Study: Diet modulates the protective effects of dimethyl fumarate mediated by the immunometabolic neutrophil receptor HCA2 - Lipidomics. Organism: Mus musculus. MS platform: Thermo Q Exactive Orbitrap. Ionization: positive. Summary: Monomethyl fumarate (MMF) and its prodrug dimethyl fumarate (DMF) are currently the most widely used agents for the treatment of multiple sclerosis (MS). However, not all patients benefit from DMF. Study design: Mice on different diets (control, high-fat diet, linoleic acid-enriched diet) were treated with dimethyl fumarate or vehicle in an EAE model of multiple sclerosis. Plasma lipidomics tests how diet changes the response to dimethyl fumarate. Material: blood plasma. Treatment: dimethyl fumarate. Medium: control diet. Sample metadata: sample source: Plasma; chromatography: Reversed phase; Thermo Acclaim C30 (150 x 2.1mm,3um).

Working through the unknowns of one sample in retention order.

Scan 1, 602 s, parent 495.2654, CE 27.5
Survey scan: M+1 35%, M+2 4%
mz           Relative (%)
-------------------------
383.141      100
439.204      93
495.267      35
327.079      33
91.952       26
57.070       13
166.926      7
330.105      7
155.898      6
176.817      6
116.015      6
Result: Ion C30H40O4P+, likely [M+H]+ of C30H39O4P; structure open. (p = 0.88).
Peak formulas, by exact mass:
495.267 C30H40O4P+ precursor
439.204 C26H32O4P+ loss of C4H8
383.141 C22H24O4P+ loss of C8H16
327.079 C18H16O4P+ loss of C12H24
57.070 C4H9+
Ranked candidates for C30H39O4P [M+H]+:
tris(4-tert-butylphenyl) phosphate, CC(C)(C)c1ccc(OP(=O)(Oc2ccc(C(C)(C)C)cc2)Oc2ccc(C(C)(C)C)cc2)cc1, p=0.23
Tris(tert-butylphenyl) phosphate, CC(C)(C)c1ccccc1OP(=O)(Oc1ccccc1C(C)(C)C)Oc1ccccc1C(C)(C)C, p=0.08
something else, p=0.69

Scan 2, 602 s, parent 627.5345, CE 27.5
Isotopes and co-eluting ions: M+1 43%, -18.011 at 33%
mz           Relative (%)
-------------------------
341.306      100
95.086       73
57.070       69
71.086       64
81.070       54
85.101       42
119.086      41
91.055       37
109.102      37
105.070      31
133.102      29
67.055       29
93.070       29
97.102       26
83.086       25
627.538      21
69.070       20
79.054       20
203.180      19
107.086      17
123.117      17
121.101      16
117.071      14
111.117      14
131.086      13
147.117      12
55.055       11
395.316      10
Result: Ion formula probably C41H71O4+. (p = 0.51).
Peak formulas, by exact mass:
627.538 C41H71O4+ precursor
395.316 C24H43O4+
341.306 C21H41O3+
203.180 C15H23+
147.117 C11H15+
133.102 C10H13+
131.086 C10H11+
123.117 C9H15+
121.101 C9H13+
119.086 C9H11+
117.071 C9H9+
111.117 C8H15+
109.102 C8H13+
107.086 C8H11+
105.070 C8H9+
97.102 C7H13+
95.086 C7H11+
93.070 C7H9+
91.055 C7H7+
85.101 C6H13+
83.086 C6H11+
81.070 C6H9+
79.054 C6H7+
71.086 C5H11+
69.070 C5H9+
67.055 C5H7+
57.070 C4H9+
55.055 C4H7+

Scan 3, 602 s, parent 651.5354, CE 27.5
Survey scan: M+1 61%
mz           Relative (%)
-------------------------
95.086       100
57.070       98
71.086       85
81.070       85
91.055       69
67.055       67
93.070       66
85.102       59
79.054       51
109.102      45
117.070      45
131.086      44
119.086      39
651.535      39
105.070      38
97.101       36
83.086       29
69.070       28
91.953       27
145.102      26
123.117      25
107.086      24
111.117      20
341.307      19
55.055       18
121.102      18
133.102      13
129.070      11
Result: Ion formula probably C43H71O4+.
Peak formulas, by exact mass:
651.535 C43H71O4+ precursor
341.307 C21H41O3+
145.102 C11H13+
133.102 C10H13+
131.086 C10H11+
129.070 C10H9+
123.117 C9H15+
121.102 C9H13+
119.086 C9H11+
117.070 C9H9+
111.117 C8H15+
109.102 C8H13+
107.086 C8H11+
105.070 C8H9+
97.101 C7H13+
95.086 C7H11+
93.070 C7H9+
91.055 C7H7+
85.102 C6H13+
83.086 C6H11+
81.070 C6H9+
79.054 C6H7+
71.086 C5H11+
69.070 C5H9+
67.055 C5H7+
57.070 C4H9+
55.055 C4H7+

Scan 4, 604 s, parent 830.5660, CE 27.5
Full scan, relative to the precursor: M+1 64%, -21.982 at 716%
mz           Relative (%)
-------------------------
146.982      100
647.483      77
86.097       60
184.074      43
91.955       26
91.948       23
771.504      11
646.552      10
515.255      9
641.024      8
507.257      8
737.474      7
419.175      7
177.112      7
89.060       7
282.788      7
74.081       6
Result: Ion C46H82NNaO8P+, likely [M+Na]+ of C46H82NO8P; structure open. Class: Glycerophospholipids. (p = 0.87).
Peak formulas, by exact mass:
515.255 C27H41NaO6P+
146.982 C2H5NaO4P+
86.097 C5H12N+

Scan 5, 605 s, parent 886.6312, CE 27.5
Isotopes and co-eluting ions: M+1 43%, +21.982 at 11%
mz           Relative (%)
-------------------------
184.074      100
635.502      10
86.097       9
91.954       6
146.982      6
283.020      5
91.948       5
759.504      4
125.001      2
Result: Ion C52H89NO8P+, likely [M+H]+ of C52H88NO8P; structure open. Class: Glycerophospholipids. (p = 0.85).
Peak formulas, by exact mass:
184.074 C5H15NO4P+
86.097 C5H12N+

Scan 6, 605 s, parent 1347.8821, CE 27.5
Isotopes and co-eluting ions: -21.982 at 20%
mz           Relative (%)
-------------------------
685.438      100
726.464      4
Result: The ion is C84H126NaO8P2+. This ion alone may not settle the call. Much of the strong signal is not assigned to this ion.

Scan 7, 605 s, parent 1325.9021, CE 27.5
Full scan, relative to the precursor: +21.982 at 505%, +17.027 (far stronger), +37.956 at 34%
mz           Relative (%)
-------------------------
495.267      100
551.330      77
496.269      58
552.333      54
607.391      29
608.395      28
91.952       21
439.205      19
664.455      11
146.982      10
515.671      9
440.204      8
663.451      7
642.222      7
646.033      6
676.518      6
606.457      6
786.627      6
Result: The ion is C84H127O8P2+. This ion alone may not settle the call. Much of the strong signal is not assigned to this ion.

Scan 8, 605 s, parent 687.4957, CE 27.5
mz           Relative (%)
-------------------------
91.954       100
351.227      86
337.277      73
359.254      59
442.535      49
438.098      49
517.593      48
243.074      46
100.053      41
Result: Ion formula probably C43H68NaO5+. This ion alone may not settle the call. The spectrum may be mixed.

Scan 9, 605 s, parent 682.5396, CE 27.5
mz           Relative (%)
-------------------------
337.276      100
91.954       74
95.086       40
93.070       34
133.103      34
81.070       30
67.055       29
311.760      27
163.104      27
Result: Ion formula probably C43H72NO5+. The spectrum may be mixed.
Peak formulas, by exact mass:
337.276 C21H37O3+
133.103 C10H13+
95.086 C7H11+
93.070 C7H9+
81.070 C6H9+
67.055 C5H7+

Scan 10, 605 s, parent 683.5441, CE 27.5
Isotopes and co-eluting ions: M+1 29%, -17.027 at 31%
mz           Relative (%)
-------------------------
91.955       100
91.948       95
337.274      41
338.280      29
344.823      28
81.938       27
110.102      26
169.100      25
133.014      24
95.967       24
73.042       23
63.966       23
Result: Ion formula probably C43H72NO5+. What was isolated is the M+1 isotope of that ion.

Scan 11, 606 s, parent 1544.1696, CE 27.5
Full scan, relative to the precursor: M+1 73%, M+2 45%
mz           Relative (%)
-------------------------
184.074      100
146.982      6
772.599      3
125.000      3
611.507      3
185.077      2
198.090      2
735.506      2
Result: Ion formula probably C86H165N2O16P2+.
Peak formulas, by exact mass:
184.074 C5H15NO4P+

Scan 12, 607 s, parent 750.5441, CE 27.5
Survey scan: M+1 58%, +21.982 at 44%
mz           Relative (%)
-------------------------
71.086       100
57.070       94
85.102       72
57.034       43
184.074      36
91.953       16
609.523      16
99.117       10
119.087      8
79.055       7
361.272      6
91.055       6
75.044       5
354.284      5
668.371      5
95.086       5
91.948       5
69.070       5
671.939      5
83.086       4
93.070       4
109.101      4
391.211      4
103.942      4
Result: The ion is C43H77NO7P+. Class: Glycerophospholipids. A better scan would help confirm this. (p = 0.90).
Peak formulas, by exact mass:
184.074 C5H15NO4P+
119.087 C9H11+
109.101 C8H13+
99.117 C7H15+
95.086 C7H11+
93.070 C7H9+
91.055 C7H7+
85.102 C6H13+
83.086 C6H11+
79.055 C6H7+
75.044 C3H7O2+
71.086 C5H11+
69.070 C5H9+
57.070 C4H9+
57.034 C3H5O+

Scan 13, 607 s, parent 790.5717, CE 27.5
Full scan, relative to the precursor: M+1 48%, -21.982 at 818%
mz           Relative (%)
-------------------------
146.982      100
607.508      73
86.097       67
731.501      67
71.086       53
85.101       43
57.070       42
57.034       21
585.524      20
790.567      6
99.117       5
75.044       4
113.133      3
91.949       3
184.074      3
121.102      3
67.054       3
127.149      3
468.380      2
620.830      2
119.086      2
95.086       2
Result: Ion C44H82NNaO7P+, likely [M+Na]+ of C44H82NO7P; structure open. Class: Glycerophospholipids. (p = 0.77).
Peak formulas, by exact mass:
790.567 C44H82NNaO7P+ precursor
731.501 C41H73NaO7P+ loss of C3H9N
146.982 C2H5NaO4P+
99.117 C7H15+
86.097 C5H12N+
85.101 C6H13+
71.086 C5H11+
57.070 C4H9+
57.034 C3H5O+

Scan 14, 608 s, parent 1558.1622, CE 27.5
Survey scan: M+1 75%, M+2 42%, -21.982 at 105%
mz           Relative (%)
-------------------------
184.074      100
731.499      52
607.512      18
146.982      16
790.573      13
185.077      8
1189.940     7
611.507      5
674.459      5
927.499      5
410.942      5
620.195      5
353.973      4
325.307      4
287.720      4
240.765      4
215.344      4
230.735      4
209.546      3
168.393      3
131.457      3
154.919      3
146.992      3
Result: Likely the lipid PC O-36:4 (C44H82NO7P, [2M+Na]+). This ion alone may not settle the call. (p = 0.83)

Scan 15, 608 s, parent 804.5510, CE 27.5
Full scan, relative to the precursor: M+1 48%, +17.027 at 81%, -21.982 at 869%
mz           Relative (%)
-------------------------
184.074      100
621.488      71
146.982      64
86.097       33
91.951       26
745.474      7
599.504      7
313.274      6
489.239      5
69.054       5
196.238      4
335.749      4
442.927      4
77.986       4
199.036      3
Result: Likely the lipid PC 38:7 (C46H78NO8P, [M+H]+). (p = 0.90).
Peak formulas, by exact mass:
599.504 C39H67O4+
489.239 C27H38O6P+
313.274 C19H37O3+
184.074 C5H15NO4P+
86.097 C5H12N+

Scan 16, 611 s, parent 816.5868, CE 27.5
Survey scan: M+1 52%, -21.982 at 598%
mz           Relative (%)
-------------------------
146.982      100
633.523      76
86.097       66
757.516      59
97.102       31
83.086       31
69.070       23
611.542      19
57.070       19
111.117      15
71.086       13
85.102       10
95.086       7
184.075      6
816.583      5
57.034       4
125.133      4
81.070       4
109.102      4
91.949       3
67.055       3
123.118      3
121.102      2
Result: Likely the lipid PC O-38:5 (C46H84NO7P, [M+Na]+). This ion alone may not settle the call. (p = 0.90).
Peak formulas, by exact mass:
816.583 C46H84NNaO7P+ precursor
757.516 C43H75NaO7P+ loss of C3H9N
146.982 C2H5NaO4P+
125.133 C9H17+
111.117 C8H15+
97.102 C7H13+
95.086 C7H11+
86.097 C5H12N+
85.102 C6H13+
83.086 C6H11+
71.086 C5H11+
69.070 C5H9+
57.070 C4H9+
57.034 C3H5O+

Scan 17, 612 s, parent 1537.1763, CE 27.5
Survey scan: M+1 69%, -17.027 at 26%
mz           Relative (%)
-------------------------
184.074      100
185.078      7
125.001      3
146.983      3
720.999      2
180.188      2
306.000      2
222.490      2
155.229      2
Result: Likely the lipid PC 34:1 (C42H82NO8P, [2M+NH4]+). This ion alone may not settle the call. (p = 0.84).
Peak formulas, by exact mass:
184.074 C5H15NO4P+

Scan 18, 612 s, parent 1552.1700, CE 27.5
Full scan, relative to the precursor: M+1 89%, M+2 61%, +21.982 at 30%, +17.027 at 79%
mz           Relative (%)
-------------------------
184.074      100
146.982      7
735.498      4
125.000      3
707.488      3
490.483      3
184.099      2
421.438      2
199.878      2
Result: [M+H]+ of C83H164N4O17P2; a weak lead is CCCCCCCCCCCCCC(=O)NC(COCCC(CCCCCCC)OC(=O)CCCCCCCCCCC)COP(=O)(O)OCCNC(=O)NCCOP(=O)(O)OCC(COCCC(CCCCCCC)OC(=O)CCCCCCCCCCC)NC(=O)CCCCCCCCCCCCC or something close to it. A better scan would help confirm this. (p = 0.54).
Peak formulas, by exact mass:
184.074 C5H15NO4P+
Ranked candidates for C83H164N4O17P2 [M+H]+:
CCCCCCCCCCCCCC(=O)NC(COCCC(CCCCCCC)OC(=O)CCCCCCCCCCC)COP(=O)(O)OCCNC(=O)NCCOP(=O)(O)OCC(COCCC(CCCCCCC)OC(=O)CCCCCCCCCCC)NC(=O)CCCCCCCCCCCCC, p=0.54
something else, p=0.46

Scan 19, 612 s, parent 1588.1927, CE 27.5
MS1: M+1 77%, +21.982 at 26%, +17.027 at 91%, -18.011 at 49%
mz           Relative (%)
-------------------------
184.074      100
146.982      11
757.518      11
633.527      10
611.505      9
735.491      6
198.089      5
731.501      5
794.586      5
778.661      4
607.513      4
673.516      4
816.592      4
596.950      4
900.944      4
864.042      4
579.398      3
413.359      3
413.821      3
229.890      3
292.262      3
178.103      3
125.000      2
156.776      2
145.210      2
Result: Likely the lipid PC O-38:5 (C46H84NO7P, [2M+H]+). This ion alone may not settle the call. (p = 0.82).
Peak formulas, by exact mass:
198.089 C6H17NO4P+
184.074 C5H15NO4P+
